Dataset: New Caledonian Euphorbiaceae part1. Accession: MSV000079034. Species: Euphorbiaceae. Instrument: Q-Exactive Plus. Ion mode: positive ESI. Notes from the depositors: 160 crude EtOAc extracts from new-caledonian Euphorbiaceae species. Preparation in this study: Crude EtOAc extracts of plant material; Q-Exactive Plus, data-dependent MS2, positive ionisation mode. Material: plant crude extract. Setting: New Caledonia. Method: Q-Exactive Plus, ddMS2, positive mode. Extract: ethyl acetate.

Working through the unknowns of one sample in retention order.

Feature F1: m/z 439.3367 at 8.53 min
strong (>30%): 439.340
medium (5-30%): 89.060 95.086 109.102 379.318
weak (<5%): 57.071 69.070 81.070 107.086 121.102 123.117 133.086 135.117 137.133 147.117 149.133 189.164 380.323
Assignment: Fragments with one fitting formula: 149.133 C11H17+, 147.117 C11H15+, 137.133 C10H17+, 123.117 C9H15+, 109.102 C8H13+, 107.086 C8H11+, 95.086 C7H11+, 89.060 C4H9O2+, 81.070 C6H9+, 69.070 C5H9+, 57.071 C4H9+. Often a marker: 89.060 (polyethylene glycol unit); isomers are possible.

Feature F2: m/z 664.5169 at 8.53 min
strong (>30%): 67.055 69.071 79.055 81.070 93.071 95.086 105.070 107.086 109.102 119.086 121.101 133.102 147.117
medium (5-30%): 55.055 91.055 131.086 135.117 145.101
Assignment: Fragments with one fitting formula: 147.117 C11H15+, 145.101 C11H13+, 131.086 C10H11+, 119.086 C9H11+, 109.102 C8H13+, 107.086 C8H11+, 105.070 C8H9+, 95.086 C7H11+, 93.071 C7H9+, 91.055 C7H7+, 81.070 C6H9+, 79.055 C6H7+, 69.071 C5H9+, 67.055 C5H7+, 55.055 C4H7+. Often a marker: 91.055 (benzyl or tropylium); isomers are possible.

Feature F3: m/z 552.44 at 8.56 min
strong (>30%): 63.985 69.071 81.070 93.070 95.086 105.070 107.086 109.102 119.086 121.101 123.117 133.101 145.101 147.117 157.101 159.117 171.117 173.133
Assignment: Fragments with one fitting formula: 173.133 C13H17+, 171.117 C13H15+, 159.117 C12H15+, 157.101 C12H13+, 147.117 C11H15+, 145.101 C11H13+, 123.117 C9H15+, 119.086 C9H11+, 109.102 C8H13+, 107.086 C8H11+, 105.070 C8H9+, 95.086 C7H11+, 93.070 C7H9+, 81.070 C6H9+, 69.071 C5H9+.

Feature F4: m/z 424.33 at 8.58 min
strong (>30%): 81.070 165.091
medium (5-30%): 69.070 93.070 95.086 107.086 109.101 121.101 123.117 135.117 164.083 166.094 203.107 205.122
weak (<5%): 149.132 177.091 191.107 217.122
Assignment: Ion formula C29H43O2+; adduct and structure open. What was isolated is the M+1 isotope of that ion.

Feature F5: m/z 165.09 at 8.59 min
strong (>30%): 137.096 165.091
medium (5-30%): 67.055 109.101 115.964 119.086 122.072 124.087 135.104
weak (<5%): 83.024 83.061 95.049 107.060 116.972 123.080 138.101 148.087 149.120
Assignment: Fragments with one fitting formula: 148.087 C8H10N3+, 124.087 C6H10N3+, 119.086 C9H11+, 109.101 C8H13+, 107.060 C6H7N2+, 95.049 C6H7O+, 67.055 C5H7+.

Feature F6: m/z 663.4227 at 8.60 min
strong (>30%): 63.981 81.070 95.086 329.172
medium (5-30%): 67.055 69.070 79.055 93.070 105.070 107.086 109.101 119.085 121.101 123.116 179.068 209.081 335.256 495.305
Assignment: Fragments with one fitting formula: 123.116 C9H15+, 119.085 C9H11+, 109.101 C8H13+, 107.086 C8H11+, 105.070 C8H9+, 95.086 C7H11+, 93.070 C7H9+, 81.070 C6H9+, 79.055 C6H7+, 69.070 C5H9+, 67.055 C5H7+.

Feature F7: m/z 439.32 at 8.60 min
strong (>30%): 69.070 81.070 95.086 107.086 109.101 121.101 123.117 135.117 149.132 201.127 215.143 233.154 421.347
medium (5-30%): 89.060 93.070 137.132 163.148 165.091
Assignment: Fragments with one fitting formula: 163.148 C12H19+, 149.132 C11H17+, 137.132 C10H17+, 123.117 C9H15+, 109.101 C8H13+, 107.086 C8H11+, 95.086 C7H11+, 93.070 C7H9+, 89.060 C4H9O2+, 81.070 C6H9+, 69.070 C5H9+. Often a marker: 89.060 (polyethylene glycol unit); isomers are possible.

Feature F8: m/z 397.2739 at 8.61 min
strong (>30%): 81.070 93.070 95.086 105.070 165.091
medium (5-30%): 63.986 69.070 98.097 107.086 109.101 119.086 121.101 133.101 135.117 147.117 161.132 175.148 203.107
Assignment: Fragments with one fitting formula: 161.132 C12H17+, 147.117 C11H15+, 119.086 C9H11+, 109.101 C8H13+, 107.086 C8H11+, 105.070 C8H9+, 98.097 C6H12N+, 95.086 C7H11+, 93.070 C7H9+, 81.070 C6H9+, 69.070 C5H9+.

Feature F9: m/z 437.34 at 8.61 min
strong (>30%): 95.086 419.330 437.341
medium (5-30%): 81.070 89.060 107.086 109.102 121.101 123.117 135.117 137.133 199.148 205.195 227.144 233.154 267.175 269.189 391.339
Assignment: Fragments with one fitting formula: 137.133 C10H17+, 123.117 C9H15+, 109.102 C8H13+, 107.086 C8H11+, 95.086 C7H11+, 89.060 C4H9O2+, 81.070 C6H9+. Often a marker: 89.060 (polyethylene glycol unit); isomers are possible.

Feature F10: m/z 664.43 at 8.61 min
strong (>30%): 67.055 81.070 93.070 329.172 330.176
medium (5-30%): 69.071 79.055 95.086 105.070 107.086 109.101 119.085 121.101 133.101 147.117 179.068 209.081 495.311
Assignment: Fragments with one fitting formula: 147.117 C11H15+, 119.085 C9H11+, 109.101 C8H13+, 107.086 C8H11+, 105.070 C8H9+, 95.086 C7H11+, 93.070 C7H9+, 81.070 C6H9+, 79.055 C6H7+, 69.071 C5H9+, 67.055 C5H7+.

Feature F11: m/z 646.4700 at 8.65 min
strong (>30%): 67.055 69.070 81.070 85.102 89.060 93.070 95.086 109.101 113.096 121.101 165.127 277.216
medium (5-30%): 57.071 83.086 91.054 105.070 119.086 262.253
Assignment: Fragments with one fitting formula: 119.086 C9H11+, 109.101 C8H13+, 105.070 C8H9+, 95.086 C7H11+, 93.070 C7H9+, 91.054 C7H7+, 89.060 C4H9O2+, 85.102 C6H13+, 83.086 C6H11+, 81.070 C6H9+, 69.070 C5H9+, 67.055 C5H7+, 57.071 C4H9+. Often a marker: 91.054 (benzyl or tropylium), 89.060 (polyethylene glycol unit); isomers are possible.

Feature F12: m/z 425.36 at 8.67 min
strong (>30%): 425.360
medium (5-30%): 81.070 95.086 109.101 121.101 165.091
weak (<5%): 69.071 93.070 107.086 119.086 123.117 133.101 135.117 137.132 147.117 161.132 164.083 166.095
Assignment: Fragments with one fitting formula: 161.132 C12H17+, 147.117 C11H15+, 137.132 C10H17+, 123.117 C9H15+, 119.086 C9H11+, 109.101 C8H13+, 107.086 C8H11+, 95.086 C7H11+, 93.070 C7H9+, 81.070 C6H9+, 69.071 C5H9+.

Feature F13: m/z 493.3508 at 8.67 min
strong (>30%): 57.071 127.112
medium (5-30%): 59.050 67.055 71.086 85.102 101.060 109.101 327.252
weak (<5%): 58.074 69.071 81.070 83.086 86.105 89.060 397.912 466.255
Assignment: Fragments with one fitting formula: 109.101 C8H13+, 101.060 C5H9O2+, 85.102 C6H13+, 71.086 C5H11+, 67.055 C5H7+, 59.050 C3H7O+, 57.071 C4H9+.

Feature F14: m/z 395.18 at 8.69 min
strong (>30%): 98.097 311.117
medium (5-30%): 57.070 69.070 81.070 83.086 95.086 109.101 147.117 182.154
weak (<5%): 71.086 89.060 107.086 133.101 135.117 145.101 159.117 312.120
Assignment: Fragments with one fitting formula: 147.117 C11H15+, 109.101 C8H13+, 98.097 C6H12N+, 95.086 C7H11+, 83.086 C6H11+, 81.070 C6H9+, 69.070 C5H9+, 57.070 C4H9+.

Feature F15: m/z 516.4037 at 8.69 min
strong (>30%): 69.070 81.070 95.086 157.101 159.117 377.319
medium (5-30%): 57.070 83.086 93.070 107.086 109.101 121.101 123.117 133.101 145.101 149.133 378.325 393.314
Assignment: Fragments with one fitting formula: 159.117 C12H15+, 157.101 C12H13+, 149.133 C11H17+, 145.101 C11H13+, 123.117 C9H15+, 109.101 C8H13+, 107.086 C8H11+, 95.086 C7H11+, 93.070 C7H9+, 83.086 C6H11+, 81.070 C6H9+, 69.070 C5H9+, 57.070 C4H9+.

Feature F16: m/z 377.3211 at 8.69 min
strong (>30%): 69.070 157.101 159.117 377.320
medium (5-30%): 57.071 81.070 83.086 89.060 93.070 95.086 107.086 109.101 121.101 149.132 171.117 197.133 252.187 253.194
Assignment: Fragments with one fitting formula: 171.117 C13H15+, 159.117 C12H15+, 157.101 C12H13+, 149.132 C11H17+, 109.101 C8H13+, 107.086 C8H11+, 95.086 C7H11+, 93.070 C7H9+, 89.060 C4H9O2+, 83.086 C6H11+, 81.070 C6H9+, 69.070 C5H9+, 57.071 C4H9+.

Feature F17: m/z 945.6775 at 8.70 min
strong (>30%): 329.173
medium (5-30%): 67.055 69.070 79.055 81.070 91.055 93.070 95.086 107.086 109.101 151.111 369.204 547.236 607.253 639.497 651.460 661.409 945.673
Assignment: Fragments with one fitting formula: 109.101 C8H13+, 107.086 C8H11+, 95.086 C7H11+, 93.070 C7H9+, 91.055 C7H7+, 81.070 C6H9+, 79.055 C6H7+, 69.070 C5H9+, 67.055 C5H7+.

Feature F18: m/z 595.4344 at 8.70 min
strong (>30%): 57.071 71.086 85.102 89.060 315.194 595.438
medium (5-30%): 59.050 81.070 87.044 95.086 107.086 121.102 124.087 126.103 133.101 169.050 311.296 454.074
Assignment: Fragments with one fitting formula: 124.087 C6H10N3+, 107.086 C8H11+, 95.086 C7H11+, 89.060 C4H9O2+, 87.044 C4H7O2+, 85.102 C6H13+, 81.070 C6H9+, 71.086 C5H11+, 59.050 C3H7O+, 57.071 C4H9+. Often a marker: 89.060 (polyethylene glycol unit); isomers are possible.

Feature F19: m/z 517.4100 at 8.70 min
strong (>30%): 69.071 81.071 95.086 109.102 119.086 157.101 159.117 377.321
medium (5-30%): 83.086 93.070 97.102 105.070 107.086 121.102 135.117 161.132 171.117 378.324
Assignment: Fragments with one fitting formula: 171.117 C13H15+, 161.132 C12H17+, 159.117 C12H15+, 157.101 C12H13+, 119.086 C9H11+, 109.102 C8H13+, 107.086 C8H11+, 105.070 C8H9+, 97.102 C7H13+, 95.086 C7H11+, 93.070 C7H9+, 83.086 C6H11+, 81.071 C6H9+, 69.071 C5H9+.

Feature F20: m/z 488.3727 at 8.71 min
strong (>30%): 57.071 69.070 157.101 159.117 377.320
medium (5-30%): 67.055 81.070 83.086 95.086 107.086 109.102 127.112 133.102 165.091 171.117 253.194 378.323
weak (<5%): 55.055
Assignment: Fragments with one fitting formula: 171.117 C13H15+, 159.117 C12H15+, 157.101 C12H13+, 109.102 C8H13+, 107.086 C8H11+, 95.086 C7H11+, 83.086 C6H11+, 81.070 C6H9+, 69.070 C5H9+, 67.055 C5H7+, 57.071 C4H9+.

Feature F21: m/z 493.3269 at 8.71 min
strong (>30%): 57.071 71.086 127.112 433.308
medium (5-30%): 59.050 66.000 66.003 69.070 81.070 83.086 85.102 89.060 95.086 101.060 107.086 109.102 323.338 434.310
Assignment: Fragments with one fitting formula: 109.102 C8H13+, 107.086 C8H11+, 101.060 C5H9O2+, 95.086 C7H11+, 89.060 C4H9O2+, 85.102 C6H13+, 83.086 C6H11+, 81.070 C6H9+, 71.086 C5H11+, 69.070 C5H9+, 59.050 C3H7O+, 57.071 C4H9+. Often a marker: 89.060 (polyethylene glycol unit); isomers are possible.

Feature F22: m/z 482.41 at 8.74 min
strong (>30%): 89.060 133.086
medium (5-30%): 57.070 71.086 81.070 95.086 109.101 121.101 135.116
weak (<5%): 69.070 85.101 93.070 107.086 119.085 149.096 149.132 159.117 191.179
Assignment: Fragments with one fitting formula: 109.101 C8H13+, 95.086 C7H11+, 89.060 C4H9O2+, 81.070 C6H9+, 71.086 C5H11+, 57.070 C4H9+. Often a marker: 89.060 (polyethylene glycol unit); isomers are possible.

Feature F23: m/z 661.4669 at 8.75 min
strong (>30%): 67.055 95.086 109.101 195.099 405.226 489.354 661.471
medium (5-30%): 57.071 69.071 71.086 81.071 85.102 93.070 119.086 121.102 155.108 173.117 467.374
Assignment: Fragments with one fitting formula: 155.108 C9H15O2+, 119.086 C9H11+, 109.101 C8H13+, 95.086 C7H11+, 93.070 C7H9+, 85.102 C6H13+, 81.071 C6H9+, 71.086 C5H11+, 69.071 C5H9+, 67.055 C5H7+, 57.071 C4H9+.

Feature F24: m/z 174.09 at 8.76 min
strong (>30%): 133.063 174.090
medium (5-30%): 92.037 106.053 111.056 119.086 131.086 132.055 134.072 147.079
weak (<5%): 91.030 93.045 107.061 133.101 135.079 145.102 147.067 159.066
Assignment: Fragments with one fitting formula: 132.055 C7H6N3+, 131.086 C10H11+, 119.086 C9H11+.

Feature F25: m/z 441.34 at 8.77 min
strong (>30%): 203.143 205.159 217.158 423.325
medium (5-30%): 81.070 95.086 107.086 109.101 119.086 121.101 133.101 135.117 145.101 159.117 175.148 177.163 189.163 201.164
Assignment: Fragments with one fitting formula: 159.117 C12H15+, 145.101 C11H13+, 119.086 C9H11+, 109.101 C8H13+, 107.086 C8H11+, 95.086 C7H11+, 81.070 C6H9+.
